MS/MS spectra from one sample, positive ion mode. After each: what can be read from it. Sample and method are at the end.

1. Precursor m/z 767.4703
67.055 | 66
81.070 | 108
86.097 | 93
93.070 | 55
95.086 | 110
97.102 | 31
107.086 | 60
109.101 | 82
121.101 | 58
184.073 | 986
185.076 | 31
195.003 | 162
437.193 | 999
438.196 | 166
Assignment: Small ions: 121.101 C9H13+, 109.101 C8H13+, 107.086 C8H11+, 95.086 C7H11+, 93.070 C7H9+, 86.097 C5H12N+, 81.070 C6H9+, 67.055 C5H7+. No formula scored well. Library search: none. Observed at 13.6 min. Energy setting: 30.

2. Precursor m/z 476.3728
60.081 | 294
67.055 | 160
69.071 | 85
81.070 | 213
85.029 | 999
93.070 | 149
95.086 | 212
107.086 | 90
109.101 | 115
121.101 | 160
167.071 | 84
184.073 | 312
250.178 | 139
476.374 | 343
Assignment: Small ions: 167.071 C9H11O3+, 121.101 C9H13+, 109.101 C8H13+, 107.086 C8H11+, 95.086 C7H11+, 93.070 C7H9+, 85.029 C4H5O2+, 81.070 C6H9+, 67.055 C5H7+, 60.081 C3H10N+. Possible markers: 85.029 (the acylcarnitine marker). No formula scored well. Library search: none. Observed at 13.7 min. Energy setting: 30.

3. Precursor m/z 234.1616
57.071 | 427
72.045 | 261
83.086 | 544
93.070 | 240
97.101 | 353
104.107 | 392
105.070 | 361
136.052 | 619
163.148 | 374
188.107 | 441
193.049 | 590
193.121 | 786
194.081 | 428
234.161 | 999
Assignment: Small ions: 105.070 C8H9+, 104.107 C5H14NO+, 97.101 C7H13+, 93.070 C7H9+, 83.086 C6H11+, 72.045 C3H6NO+. Possible markers: 104.107 (choline). No formula scored well. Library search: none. Observed at 13.8 min. Energy setting: 30.

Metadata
Organism or sample type: Mus musculus
Acquired on: Thermo Q Exactive Orbitrap
Treatment: unilateral ischemia-reperfusion (UIR)
Material: kidney
Method: positive mode
Strain: C57BL/6
Time: day 21 after surgery
Sample metadata: chromatography: Reversed phase; ACQUITY UPLC® HSS T3 column
Data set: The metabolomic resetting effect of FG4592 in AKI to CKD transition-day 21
